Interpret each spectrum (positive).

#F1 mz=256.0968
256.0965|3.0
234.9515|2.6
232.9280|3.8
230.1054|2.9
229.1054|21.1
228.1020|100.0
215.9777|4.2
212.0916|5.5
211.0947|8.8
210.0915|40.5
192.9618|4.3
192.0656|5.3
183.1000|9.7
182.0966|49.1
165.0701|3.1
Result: Tentative composition C15H14NO3+. Estimated probability 0.77. RT 1448 s.
Peak formulas, by exact mass: 182.0966 C13H12N+ loss of C2H2O3; 192.0656 C10H10NO3+ loss of C5H4; 210.0915 C14H12NO+ loss of CH2O2; 228.1020 C14H14NO2+ loss of CO; 256.0965 C15H14NO3+ (precursor)

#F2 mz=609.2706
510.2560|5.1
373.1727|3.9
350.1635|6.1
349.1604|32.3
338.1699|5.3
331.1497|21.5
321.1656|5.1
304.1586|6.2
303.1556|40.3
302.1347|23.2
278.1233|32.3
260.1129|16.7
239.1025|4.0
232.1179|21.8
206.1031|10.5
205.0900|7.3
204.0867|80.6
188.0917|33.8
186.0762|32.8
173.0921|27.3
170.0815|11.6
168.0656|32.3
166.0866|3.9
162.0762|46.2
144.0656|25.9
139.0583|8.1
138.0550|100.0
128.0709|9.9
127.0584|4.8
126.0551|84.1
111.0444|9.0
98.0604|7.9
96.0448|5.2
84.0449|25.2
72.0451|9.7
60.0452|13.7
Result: By mass alone: 173.0921 C7H13N2O3+, 170.0815 C8H12NO3+, 144.0656 C6H10NO3+, 138.0550 C7H8NO2+, 128.0709 C6H10NO2+, 126.0551 C6H8NO2+, 111.0444 C6H7O2+, 98.0604 C5H8NO+, 96.0448 C5H6NO+, 84.0449 C4H6NO+, 72.0451 C3H6NO+, 60.0452 C2H6NO+. Candidate ion formulas, none certain: C29H41N2O12+, score 0.17. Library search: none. RT 1339 s.

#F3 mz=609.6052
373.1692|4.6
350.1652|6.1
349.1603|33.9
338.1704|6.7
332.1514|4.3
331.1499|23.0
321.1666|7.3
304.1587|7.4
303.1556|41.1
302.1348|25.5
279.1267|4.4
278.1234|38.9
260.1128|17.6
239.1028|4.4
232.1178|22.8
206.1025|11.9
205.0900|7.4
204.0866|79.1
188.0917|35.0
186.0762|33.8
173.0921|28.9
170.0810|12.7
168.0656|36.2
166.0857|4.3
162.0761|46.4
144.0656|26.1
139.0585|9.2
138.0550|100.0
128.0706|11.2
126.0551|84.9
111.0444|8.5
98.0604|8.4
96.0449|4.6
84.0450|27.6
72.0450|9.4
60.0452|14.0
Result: By mass alone: 173.0921 C7H13N2O3+, 144.0656 C6H10NO3+, 138.0550 C7H8NO2+, 128.0706 C6H10NO2+, 126.0551 C6H8NO2+, 111.0444 C6H7O2+, 98.0604 C5H8NO+, 84.0450 C4H6NO+, 72.0450 C3H6NO+, 60.0452 C2H6NO+. Formula: undetermined. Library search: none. RT 1339 s.

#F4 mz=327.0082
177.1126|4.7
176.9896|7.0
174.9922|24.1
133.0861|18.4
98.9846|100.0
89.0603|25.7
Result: By mass alone: 89.0603 C4H9O2+. Formula: undetermined. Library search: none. RT 1317 s.

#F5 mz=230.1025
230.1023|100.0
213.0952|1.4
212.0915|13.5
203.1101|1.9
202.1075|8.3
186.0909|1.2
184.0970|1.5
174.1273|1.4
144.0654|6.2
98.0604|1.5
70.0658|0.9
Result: Tentative composition C10H16NO5+. Estimated probability 0.89. RT 1320 s.
Peak formulas, by exact mass: 70.0658 C4H8N+; 98.0604 C5H8NO+; 144.0654 C6H10NO3+ loss of C4H6O2; 184.0970 C9H14NO3+ loss of CH2O2; 202.1075 C9H16NO4+ loss of CO; 212.0915 C10H14NO4+ loss of H2O; 230.1023 C10H16NO5+ (precursor)

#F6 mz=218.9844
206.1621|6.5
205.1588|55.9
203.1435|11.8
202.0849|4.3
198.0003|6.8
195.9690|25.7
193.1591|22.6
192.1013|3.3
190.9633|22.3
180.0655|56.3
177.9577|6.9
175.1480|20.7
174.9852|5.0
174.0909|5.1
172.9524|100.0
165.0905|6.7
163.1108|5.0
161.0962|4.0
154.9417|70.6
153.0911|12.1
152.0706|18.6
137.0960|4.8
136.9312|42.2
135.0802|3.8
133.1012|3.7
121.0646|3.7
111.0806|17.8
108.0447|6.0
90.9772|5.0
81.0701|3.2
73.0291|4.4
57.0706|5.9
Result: Formula: undetermined. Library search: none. RT 1318 s.

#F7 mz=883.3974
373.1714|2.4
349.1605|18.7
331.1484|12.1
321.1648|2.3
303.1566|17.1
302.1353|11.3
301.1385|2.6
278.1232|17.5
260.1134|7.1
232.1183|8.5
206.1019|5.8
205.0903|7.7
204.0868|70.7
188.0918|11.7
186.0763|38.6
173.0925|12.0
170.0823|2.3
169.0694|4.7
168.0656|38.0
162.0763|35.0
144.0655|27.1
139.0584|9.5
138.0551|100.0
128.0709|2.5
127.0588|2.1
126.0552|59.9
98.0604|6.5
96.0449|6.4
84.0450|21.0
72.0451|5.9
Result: By mass alone: 173.0925 C7H13N2O3+, 168.0656 C8H10NO3+, 144.0655 C6H10NO3+, 138.0551 C7H8NO2+, 126.0552 C6H8NO2+, 98.0604 C5H8NO+, 96.0449 C5H6NO+, 84.0450 C4H6NO+, 72.0451 C3H6NO+. Formula: undetermined. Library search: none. RT 1384 s.

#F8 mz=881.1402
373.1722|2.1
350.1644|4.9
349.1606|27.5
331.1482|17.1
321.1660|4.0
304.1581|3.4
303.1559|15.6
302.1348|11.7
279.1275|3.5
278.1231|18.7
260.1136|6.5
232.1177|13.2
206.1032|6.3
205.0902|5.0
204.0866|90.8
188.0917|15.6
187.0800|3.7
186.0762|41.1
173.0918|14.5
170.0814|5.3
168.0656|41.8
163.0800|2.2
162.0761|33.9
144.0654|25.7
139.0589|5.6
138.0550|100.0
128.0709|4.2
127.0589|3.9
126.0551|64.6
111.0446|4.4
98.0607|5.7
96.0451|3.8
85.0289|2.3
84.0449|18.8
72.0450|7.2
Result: By mass alone: 173.0918 C7H13N2O3+, 170.0814 C8H12NO3+, 144.0654 C6H10NO3+, 138.0550 C7H8NO2+, 126.0551 C6H8NO2+, 98.0607 C5H8NO+, 84.0449 C4H6NO+, 72.0450 C3H6NO+. Formula: undetermined. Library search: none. RT 1372 s.

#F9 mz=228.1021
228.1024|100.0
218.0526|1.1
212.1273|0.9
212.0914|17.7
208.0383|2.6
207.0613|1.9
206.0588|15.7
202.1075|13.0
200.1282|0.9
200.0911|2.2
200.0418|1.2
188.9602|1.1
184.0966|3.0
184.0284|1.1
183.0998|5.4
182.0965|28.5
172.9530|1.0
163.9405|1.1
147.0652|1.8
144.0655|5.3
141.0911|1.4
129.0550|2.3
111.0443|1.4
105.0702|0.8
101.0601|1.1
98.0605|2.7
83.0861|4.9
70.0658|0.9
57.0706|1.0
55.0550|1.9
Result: C14H14NO2+; most likely C14H13NO2 as [M+H]+. No structure assigned. RT 1427 s.

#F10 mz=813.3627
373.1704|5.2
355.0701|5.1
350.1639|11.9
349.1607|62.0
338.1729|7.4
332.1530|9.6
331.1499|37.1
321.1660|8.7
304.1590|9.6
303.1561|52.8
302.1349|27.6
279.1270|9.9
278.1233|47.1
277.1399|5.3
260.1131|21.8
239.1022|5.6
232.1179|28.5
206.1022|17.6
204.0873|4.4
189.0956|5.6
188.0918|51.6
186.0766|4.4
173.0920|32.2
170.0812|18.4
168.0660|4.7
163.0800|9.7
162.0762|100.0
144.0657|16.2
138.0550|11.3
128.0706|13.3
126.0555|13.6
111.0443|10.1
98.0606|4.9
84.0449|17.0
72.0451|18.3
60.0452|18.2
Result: By mass alone: 173.0920 C7H13N2O3+, 144.0657 C6H10NO3+, 138.0550 C7H8NO2+, 128.0706 C6H10NO2+, 126.0555 C6H8NO2+, 111.0443 C6H7O2+, 84.0449 C4H6NO+, 72.0451 C3H6NO+. Formula: undetermined. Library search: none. RT 1356 s.

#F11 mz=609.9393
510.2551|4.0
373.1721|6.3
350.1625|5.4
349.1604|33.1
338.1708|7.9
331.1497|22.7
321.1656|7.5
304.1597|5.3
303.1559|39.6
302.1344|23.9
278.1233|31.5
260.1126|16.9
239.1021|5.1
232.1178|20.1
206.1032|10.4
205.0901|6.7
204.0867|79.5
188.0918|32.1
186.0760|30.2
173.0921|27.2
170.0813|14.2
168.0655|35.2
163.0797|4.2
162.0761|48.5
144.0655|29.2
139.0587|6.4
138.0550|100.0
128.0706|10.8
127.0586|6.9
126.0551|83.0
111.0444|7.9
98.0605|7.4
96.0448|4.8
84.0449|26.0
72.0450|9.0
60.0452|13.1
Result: By mass alone: 173.0921 C7H13N2O3+, 170.0813 C8H12NO3+, 144.0655 C6H10NO3+, 138.0550 C7H8NO2+, 128.0706 C6H10NO2+, 126.0551 C6H8NO2+, 111.0444 C6H7O2+, 98.0605 C5H8NO+, 84.0449 C4H6NO+, 72.0450 C3H6NO+, 60.0452 C2H6NO+. Formula: undetermined. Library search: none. RT 1340 s.

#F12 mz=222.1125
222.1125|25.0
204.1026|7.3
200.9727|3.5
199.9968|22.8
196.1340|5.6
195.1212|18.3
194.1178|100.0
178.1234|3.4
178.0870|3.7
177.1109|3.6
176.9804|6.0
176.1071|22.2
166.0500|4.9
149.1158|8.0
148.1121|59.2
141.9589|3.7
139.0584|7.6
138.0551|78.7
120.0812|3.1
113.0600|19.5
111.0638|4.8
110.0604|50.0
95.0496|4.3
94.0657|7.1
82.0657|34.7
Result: C12H16NO3+; most likely C12H15NO3 as [M+H]+. No structure assigned. Estimated probability 0.82. RT 1451 s.
Peak formulas, by exact mass: 82.0657 C5H8N+; 94.0657 C6H8N+; 95.0496 C6H7O+; 110.0604 C6H8NO+; 113.0600 C6H9O2+; 138.0551 C7H8NO2+ loss of C5H8O; 148.1121 C10H14N+ loss of C2H2O3; 166.0500 C8H8NO3+ loss of C4H8; 176.1071 C11H14NO+ loss of CH2O2; 194.1178 C11H16NO2+ loss of CO; 204.1026 C12H14NO2+ loss of H2O; 222.1125 C12H16NO3+ (precursor)

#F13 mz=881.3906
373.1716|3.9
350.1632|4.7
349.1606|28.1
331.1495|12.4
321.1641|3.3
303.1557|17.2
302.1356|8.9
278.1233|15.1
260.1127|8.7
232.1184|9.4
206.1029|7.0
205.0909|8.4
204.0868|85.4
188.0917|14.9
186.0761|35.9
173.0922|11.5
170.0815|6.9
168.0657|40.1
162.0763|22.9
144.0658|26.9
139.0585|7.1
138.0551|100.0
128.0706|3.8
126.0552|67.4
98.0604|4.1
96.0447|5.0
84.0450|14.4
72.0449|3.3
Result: By mass alone: 173.0922 C7H13N2O3+, 170.0815 C8H12NO3+, 168.0657 C8H10NO3+, 144.0658 C6H10NO3+, 138.0551 C7H8NO2+, 126.0552 C6H8NO2+, 84.0450 C4H6NO+. Formula: undetermined. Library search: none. RT 1372 s.

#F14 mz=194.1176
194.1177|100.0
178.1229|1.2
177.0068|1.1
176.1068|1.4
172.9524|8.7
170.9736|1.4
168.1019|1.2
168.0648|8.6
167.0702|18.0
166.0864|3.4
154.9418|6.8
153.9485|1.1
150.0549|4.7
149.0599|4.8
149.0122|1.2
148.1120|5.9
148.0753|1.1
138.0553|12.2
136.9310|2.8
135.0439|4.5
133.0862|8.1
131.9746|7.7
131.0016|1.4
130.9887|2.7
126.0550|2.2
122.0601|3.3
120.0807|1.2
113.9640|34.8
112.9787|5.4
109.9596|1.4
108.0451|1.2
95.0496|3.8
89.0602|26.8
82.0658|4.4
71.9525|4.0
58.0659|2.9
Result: Tentative composition C11H16NO2+. RT 1415 s.

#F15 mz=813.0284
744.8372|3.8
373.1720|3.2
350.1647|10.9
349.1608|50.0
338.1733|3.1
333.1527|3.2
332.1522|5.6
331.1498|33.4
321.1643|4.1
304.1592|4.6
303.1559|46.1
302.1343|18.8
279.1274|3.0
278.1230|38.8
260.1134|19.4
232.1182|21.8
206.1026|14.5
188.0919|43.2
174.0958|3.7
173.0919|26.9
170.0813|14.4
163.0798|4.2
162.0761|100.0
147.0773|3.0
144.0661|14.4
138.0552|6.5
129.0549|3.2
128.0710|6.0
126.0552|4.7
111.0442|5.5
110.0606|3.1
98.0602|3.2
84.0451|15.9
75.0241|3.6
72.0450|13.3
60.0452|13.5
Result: By mass alone: 173.0919 C7H13N2O3+, 170.0813 C8H12NO3+, 144.0661 C6H10NO3+, 138.0552 C7H8NO2+, 128.0710 C6H10NO2+, 111.0442 C6H7O2+, 84.0451 C4H6NO+, 72.0450 C3H6NO+, 60.0452 C2H6NO+. Formula: undetermined. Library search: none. RT 1356 s.

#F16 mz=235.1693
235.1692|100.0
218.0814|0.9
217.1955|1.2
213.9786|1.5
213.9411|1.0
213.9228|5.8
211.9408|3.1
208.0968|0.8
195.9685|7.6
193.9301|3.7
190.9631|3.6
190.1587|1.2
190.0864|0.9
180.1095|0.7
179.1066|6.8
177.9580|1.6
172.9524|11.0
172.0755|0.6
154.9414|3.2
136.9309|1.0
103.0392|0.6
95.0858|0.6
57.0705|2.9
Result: By mass alone: 95.0858 C7H11+, 57.0705 C4H9+. Formula: undetermined. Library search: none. RT 1434 s.

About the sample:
Organism or sample type: Clostridium difficile
Acquired on: UHPLC dionex 3000- qExactive Focus
Study design: Peptidoglycan muropeptide composition of Clostridium difficile 630Δerm and N-deacetylase mutants (pgdA, pgdB, csfV/pdaV, double and triple) was compared. The aim was to identify which enzymes N-deacetylate peptidoglycan, including complemented strains.
Medium: sporulation medium
Time: 6 h exponential growth
Material: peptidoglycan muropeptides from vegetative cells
Strain: 630Δerm
Project: 2020 LCMS CdifficilePGs deacetylation
